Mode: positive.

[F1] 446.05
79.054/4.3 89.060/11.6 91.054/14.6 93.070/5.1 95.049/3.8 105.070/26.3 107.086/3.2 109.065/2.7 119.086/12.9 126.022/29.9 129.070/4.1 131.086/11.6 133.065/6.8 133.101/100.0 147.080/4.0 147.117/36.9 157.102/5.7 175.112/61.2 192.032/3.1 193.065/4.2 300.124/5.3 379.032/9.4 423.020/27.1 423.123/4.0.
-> Fragments with one fitting formula: 147.117 C11H15+, 133.101 C10H13+, 131.086 C10H11+, 119.086 C9H11+, 105.070 C8H9+, 93.070 C7H9+, 91.054 C7H7+, 89.060 C4H9O2+. Eluted at 6.0 min.

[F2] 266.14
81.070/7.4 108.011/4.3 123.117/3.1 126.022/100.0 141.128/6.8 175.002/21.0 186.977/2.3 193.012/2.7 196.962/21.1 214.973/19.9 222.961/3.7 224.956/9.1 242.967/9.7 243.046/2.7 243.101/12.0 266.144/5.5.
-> Fragments with one fitting formula: 141.128 C9H17O+, 81.070 C6H9+. Eluted at 6.4 min.

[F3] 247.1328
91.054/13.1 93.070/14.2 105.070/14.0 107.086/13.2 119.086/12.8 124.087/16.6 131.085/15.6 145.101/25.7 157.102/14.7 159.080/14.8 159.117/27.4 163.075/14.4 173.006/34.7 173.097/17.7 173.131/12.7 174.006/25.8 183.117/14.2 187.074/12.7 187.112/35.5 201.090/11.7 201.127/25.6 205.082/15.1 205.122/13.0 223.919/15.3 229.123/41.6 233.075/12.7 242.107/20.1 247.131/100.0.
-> Fragments with one fitting formula: 159.117 C12H15+, 157.102 C12H13+, 145.101 C11H13+, 131.085 C10H11+, 119.086 C9H11+, 107.086 C8H11+, 105.070 C8H9+, 93.070 C7H9+, 91.054 C7H7+. Eluted at 6.8 min.

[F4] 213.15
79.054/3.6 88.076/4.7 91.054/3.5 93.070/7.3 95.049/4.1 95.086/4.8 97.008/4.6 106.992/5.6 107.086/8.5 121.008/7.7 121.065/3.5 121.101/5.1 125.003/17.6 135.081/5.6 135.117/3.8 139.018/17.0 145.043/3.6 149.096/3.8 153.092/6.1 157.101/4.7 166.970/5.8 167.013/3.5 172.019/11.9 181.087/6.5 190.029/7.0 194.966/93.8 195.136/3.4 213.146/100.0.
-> Fragments with one fitting formula: 157.101 C12H13+, 121.101 C9H13+, 107.086 C8H11+, 95.086 C7H11+, 93.070 C7H9+. Eluted at 6.9 min.

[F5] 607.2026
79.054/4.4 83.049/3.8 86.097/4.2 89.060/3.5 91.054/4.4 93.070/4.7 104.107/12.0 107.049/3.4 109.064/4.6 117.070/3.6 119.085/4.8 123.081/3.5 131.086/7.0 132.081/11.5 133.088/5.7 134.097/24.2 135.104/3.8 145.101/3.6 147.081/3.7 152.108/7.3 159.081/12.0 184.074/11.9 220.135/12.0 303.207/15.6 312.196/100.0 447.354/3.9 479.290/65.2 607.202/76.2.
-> Fragments with one fitting formula: 152.108 C9H14NO+, 134.097 C9H12N+, 132.081 C9H10N+, 131.086 C10H11+, 104.107 C5H14NO+. Eluted at 7.6 min.

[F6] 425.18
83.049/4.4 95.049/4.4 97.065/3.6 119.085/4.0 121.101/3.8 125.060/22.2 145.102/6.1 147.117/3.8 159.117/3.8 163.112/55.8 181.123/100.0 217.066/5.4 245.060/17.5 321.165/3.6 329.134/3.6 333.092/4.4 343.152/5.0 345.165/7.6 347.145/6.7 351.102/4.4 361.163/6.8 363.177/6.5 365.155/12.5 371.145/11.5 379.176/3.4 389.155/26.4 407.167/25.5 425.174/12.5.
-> Fragments with one fitting formula: 163.112 C11H15O+, 145.102 C11H13+, 125.060 C7H9O2+. Eluted at 6.2 min.

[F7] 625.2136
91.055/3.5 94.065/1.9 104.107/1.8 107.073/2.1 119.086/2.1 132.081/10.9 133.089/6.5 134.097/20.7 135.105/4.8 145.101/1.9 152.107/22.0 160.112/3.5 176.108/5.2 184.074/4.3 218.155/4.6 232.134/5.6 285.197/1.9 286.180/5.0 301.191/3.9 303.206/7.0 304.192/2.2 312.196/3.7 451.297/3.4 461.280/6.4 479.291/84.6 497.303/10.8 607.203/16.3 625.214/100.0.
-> Fragments with one fitting formula: 152.107 C9H14NO+, 134.097 C9H12N+, 132.081 C9H10N+. Eluted at 6.4 min.

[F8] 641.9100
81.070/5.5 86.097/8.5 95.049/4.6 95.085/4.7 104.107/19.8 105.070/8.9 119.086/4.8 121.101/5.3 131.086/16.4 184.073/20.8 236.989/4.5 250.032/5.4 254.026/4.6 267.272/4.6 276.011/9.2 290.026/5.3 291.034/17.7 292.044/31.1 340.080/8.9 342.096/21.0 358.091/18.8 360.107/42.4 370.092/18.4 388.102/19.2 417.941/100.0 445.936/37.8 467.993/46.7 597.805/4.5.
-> Fragments with one fitting formula: 131.086 C10H11+, 121.101 C9H13+, 105.070 C8H9+, 104.107 C5H14NO+, 86.097 C5H12N+, 81.070 C6H9+. Eluted at 7.5 min.

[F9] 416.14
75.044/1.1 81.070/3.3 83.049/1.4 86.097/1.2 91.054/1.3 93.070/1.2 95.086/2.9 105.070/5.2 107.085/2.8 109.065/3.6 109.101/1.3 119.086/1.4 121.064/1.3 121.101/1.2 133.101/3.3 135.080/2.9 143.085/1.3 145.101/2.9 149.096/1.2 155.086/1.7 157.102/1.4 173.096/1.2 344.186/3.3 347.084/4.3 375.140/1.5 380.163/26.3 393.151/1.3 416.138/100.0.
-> Fragments with one fitting formula: 157.102 C12H13+, 155.086 C12H11+, 145.101 C11H13+, 133.101 C10H13+, 119.086 C9H11+, 109.065 C7H9O+, 107.085 C8H11+, 105.070 C8H9+, 95.086 C7H11+, 83.049 C5H7O+, 81.070 C6H9+. Eluted at 6.8 min.

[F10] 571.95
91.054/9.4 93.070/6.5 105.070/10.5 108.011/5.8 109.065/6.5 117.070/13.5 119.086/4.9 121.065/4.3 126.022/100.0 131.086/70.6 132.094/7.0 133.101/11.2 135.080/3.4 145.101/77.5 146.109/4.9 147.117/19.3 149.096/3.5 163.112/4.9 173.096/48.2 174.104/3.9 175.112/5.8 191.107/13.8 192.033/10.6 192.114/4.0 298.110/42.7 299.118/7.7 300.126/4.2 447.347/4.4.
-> Fragments with one fitting formula: 147.117 C11H15+, 145.101 C11H13+, 133.101 C10H13+, 131.086 C10H11+, 117.070 C9H9+, 109.065 C7H9O+, 105.070 C8H9+, 93.070 C7H9+, 91.054 C7H7+. Eluted at 7.5 min.

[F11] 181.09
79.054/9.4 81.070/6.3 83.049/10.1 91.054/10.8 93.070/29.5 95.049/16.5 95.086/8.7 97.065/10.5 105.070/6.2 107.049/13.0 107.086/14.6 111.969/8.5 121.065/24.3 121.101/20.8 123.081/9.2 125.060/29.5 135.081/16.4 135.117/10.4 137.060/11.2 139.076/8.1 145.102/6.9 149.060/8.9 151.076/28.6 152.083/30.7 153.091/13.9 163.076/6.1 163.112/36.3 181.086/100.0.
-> No annotation. Eluted at 6.5 min.

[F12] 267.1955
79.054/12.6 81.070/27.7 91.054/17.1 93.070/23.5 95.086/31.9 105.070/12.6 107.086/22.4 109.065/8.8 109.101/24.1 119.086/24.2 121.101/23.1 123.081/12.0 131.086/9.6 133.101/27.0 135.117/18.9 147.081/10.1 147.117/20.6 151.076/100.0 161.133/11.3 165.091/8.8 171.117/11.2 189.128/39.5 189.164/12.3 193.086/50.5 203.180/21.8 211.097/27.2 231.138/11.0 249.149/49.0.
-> Fragments with one fitting formula: 161.133 C12H17+, 147.117 C11H15+, 135.117 C10H15+, 133.101 C10H13+, 123.081 C8H11O+, 121.101 C9H13+, 119.086 C9H11+, 109.101 C8H13+, 109.065 C7H9O+, 107.086 C8H11+, 105.070 C8H9+, 95.086 C7H11+, 93.070 C7H9+, 91.054 C7H7+, 81.070 C6H9+, 79.054 C6H7+. Eluted at 6.8 min.

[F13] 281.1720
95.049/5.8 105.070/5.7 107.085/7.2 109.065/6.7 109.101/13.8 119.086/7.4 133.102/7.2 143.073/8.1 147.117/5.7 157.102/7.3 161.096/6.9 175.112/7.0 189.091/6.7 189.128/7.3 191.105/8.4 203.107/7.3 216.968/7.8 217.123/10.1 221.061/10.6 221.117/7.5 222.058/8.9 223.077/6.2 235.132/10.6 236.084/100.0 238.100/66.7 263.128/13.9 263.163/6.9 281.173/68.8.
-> Fragments with one fitting formula: 109.101 C8H13+. Eluted at 6.5 min.

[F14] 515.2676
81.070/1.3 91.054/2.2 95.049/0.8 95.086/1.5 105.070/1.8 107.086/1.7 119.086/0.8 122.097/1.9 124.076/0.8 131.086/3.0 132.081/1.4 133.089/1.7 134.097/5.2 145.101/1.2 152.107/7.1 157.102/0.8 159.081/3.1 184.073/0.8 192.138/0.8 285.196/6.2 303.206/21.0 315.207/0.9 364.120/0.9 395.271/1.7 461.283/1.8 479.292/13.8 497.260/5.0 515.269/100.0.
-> Fragments with one fitting formula: 152.107 C9H14NO+, 145.101 C11H13+, 134.097 C9H12N+, 132.081 C9H10N+, 131.086 C10H11+, 122.097 C8H12N+, 107.086 C8H11+, 105.070 C8H9+, 95.086 C7H11+, 91.054 C7H7+, 81.070 C6H9+. Eluted at 7.0 min.

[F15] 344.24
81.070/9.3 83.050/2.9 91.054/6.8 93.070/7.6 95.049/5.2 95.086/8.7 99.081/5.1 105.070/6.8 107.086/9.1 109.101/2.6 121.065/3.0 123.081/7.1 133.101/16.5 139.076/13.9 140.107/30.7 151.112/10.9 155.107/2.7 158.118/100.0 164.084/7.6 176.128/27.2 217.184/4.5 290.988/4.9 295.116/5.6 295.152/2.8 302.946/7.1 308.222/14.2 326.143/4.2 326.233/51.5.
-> Fragments with one fitting formula: 140.107 C8H14NO+, 133.101 C10H13+, 123.081 C8H11O+, 107.086 C8H11+, 105.070 C8H9+, 99.081 C6H11O+, 95.086 C7H11+, 95.049 C6H7O+, 93.070 C7H9+, 91.054 C7H7+, 81.070 C6H9+. Eluted at 6.5 min.

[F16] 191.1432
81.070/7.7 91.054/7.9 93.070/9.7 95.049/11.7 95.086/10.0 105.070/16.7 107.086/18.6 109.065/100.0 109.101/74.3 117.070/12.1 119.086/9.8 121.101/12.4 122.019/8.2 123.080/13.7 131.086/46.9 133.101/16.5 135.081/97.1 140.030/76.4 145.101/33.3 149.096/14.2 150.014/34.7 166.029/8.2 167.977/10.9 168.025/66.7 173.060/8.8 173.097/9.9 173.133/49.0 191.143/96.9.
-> Fragments with one fitting formula: 173.133 C13H17+, 149.096 C10H13O+, 145.101 C11H13+, 135.081 C9H11O+, 133.101 C10H13+, 131.086 C10H11+, 123.080 C8H11O+, 121.101 C9H13+, 119.086 C9H11+, 117.070 C9H9+, 109.101 C8H13+, 109.065 C7H9O+, 107.086 C8H11+, 105.070 C8H9+, 95.086 C7H11+, 95.049 C6H7O+, 93.070 C7H9+, 91.054 C7H7+, 81.070 C6H9+. Eluted at 6.4 min.

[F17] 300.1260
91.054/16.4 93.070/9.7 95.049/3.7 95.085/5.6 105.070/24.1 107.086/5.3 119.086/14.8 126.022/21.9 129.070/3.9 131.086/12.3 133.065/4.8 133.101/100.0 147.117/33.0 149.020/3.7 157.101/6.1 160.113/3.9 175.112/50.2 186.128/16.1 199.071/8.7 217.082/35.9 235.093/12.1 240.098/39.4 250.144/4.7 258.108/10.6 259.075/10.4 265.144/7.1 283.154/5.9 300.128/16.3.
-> Fragments with one fitting formula: 157.101 C12H13+, 147.117 C11H15+, 133.101 C10H13+, 131.086 C10H11+, 119.086 C9H11+, 107.086 C8H11+, 105.070 C8H9+, 95.085 C7H11+, 93.070 C7H9+, 91.054 C7H7+. Eluted at 6.0 min.

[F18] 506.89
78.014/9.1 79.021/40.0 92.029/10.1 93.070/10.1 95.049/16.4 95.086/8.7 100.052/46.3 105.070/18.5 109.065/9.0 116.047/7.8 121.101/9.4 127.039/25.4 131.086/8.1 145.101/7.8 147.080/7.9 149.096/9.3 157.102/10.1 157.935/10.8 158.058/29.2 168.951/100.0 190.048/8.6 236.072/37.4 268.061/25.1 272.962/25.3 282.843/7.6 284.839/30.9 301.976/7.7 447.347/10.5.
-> Fragments with one fitting formula: 157.102 C12H13+, 149.096 C10H13O+, 145.101 C11H13+, 131.086 C10H11+, 127.039 C6H7O3+, 121.101 C9H13+, 109.065 C7H9O+, 105.070 C8H9+, 95.086 C7H11+, 95.049 C6H7O+, 93.070 C7H9+. Eluted at 7.4 min.

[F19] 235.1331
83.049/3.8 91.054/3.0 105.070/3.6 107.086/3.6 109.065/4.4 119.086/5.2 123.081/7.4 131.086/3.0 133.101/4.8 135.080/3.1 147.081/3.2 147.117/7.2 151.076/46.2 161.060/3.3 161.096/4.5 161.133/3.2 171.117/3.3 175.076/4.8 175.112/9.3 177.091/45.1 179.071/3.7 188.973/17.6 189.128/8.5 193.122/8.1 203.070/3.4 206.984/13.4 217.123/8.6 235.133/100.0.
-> Fragments with one fitting formula: 171.117 C13H15+, 161.133 C12H17+, 147.117 C11H15+, 135.080 C9H11O+, 133.101 C10H13+, 131.086 C10H11+, 123.081 C8H11O+, 119.086 C9H11+, 109.065 C7H9O+, 107.086 C8H11+, 105.070 C8H9+, 91.054 C7H7+, 83.049 C5H7O+. Eluted at 7.2 min.

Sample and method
Organism listed for the study: Pseudonitzschia
Mass spectrometer: Q-Exactive
Run details: setting: coastal seawater site; material: coastal seawater dissolved organic matter; extract: unfiltered
Dataset: Pseudonitzschia Metabolomes
